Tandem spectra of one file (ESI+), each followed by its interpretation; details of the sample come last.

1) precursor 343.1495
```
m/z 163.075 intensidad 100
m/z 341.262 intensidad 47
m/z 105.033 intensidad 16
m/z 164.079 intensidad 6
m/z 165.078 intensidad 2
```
Likely Di(propylene glycol) dibenzoate, CC(COCC(C)OC(=O)c1ccccc1)OC(=O)c1ccccc1 (C20H22O5, [M+H]+). A better scan would help confirm this. Eluted at 376 s.
Fragment ions: 163.075 C10H11O2+; 105.033 C7H5O+ benzoyl
Candidates for C20H22O5 [M+H]+, with the chance of each: Di(propylene glycol) dibenzoate, CC(COCC(C)OC(=O)c1ccccc1)OC(=O)c1ccccc1: 76%; 2-(2-benzoyloxypropoxy)propyl benzoate, CC(COC(=O)c1ccccc1)OCC(C)OC(=O)c1ccccc1: 4%; not listed: 20%

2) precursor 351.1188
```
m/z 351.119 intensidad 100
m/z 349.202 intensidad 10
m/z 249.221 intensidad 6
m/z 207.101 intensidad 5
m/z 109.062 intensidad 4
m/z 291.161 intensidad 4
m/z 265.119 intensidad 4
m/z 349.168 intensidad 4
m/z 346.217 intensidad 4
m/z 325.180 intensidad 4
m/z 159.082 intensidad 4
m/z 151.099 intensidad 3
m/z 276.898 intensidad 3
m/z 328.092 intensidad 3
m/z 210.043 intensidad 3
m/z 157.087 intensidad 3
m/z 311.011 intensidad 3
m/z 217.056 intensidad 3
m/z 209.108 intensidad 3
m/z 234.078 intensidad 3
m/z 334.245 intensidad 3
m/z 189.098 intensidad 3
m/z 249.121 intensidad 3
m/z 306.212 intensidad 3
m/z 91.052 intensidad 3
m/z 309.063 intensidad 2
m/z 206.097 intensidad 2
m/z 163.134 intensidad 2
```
Composition C19H20NaO5+; not identified further. This ion alone may not settle the call. Eluted at 341 s.

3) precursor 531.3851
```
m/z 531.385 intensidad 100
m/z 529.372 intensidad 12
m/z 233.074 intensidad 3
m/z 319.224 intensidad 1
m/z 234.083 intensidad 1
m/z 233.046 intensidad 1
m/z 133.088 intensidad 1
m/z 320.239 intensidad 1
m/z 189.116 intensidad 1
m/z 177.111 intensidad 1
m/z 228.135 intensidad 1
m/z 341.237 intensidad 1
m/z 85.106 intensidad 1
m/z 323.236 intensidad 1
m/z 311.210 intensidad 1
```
Ion formula probably C27H56NaO8+. This ion alone may not settle the call. Eluted at 388 s.

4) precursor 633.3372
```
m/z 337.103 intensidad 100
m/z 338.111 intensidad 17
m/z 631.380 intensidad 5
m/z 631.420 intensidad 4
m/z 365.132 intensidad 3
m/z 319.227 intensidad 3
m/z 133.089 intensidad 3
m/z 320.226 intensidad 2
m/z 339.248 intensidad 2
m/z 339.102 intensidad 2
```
Ion formula probably C36H50NaO8+. Eluted at 385 s.

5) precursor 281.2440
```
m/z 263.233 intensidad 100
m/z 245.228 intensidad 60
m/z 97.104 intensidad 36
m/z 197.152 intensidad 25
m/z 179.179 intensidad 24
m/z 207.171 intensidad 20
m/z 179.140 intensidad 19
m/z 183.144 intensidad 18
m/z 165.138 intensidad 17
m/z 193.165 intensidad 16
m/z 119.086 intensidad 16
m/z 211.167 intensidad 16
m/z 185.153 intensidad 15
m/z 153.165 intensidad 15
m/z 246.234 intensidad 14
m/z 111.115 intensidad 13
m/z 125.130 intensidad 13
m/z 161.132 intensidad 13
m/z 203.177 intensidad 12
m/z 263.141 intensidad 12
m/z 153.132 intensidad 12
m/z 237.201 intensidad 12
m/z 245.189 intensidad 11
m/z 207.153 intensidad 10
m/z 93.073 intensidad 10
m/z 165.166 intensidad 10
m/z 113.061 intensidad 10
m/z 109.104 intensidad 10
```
Composition C18H33O2+; not identified further. A better scan would help confirm this. Eluted at 365 s.

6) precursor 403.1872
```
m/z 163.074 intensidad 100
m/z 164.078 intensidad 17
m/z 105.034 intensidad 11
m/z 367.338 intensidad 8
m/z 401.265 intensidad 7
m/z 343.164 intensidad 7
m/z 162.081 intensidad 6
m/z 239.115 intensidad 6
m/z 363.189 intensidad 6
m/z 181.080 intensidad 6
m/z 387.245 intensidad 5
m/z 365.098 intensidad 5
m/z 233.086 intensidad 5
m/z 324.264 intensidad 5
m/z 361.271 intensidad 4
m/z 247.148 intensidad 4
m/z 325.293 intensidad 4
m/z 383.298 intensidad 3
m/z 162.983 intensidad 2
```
Ion formula probably C21H27N2O6+. Eluted at 370 s.
Fragment ions: 343.164 C19H23N2O4+; 247.148 C19H19+; 181.080 C5H13N2O5+; 163.074 C10H11O2+; 105.034 C7H5O+

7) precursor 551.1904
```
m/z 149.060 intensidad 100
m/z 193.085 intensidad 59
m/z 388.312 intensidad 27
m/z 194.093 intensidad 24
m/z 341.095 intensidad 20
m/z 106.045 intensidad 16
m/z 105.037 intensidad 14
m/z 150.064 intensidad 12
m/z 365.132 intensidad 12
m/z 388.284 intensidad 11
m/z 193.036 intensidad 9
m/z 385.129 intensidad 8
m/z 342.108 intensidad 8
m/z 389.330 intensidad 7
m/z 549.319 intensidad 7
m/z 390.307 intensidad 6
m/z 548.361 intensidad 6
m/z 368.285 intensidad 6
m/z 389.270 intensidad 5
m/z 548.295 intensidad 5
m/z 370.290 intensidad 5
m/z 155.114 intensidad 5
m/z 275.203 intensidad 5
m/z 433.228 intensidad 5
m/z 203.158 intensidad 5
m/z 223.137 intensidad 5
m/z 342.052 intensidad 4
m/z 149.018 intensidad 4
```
Ion C30H31O10+, likely [M+H]+ of C30H30O10; structure open. Class: Benzene and substituted derivatives. A better scan would help confirm this. Eluted at 362 s.
Fragment ions: 385.129 C21H21O7+; 193.085 C11H13O3+; 193.036 C6H9O7+; 149.060 C9H9O2+
Candidates for C30H30O10 [M+H]+, with the chance of each: O=C(OCCOCCOC(=O)c1ccccc1C(=O)OCCOCCOC(=O)c1ccccc1)c1ccccc1 (in silico): 19%; not listed: 81%

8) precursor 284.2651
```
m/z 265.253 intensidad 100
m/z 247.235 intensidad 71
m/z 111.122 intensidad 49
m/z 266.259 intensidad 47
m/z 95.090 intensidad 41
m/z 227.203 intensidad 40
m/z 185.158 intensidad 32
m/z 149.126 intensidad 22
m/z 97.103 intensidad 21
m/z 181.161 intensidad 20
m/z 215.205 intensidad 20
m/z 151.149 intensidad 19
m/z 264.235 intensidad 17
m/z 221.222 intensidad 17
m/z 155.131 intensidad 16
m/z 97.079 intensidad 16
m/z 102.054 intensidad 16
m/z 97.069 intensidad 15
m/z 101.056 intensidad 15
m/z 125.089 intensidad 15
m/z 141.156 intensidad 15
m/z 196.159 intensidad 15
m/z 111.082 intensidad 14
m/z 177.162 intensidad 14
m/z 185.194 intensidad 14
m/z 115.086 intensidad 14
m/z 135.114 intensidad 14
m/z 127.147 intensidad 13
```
By mass alone: 127.147 C9H19+. Formula: undetermined. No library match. Eluted at 381 s.

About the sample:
Source given for the study: environmental samples
Acquired on: maXis
Method: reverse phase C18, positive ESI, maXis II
Setting: semi-arid steppe facility
Material: soil swab near human cadaver
Treatment: cadaver decomposition
Data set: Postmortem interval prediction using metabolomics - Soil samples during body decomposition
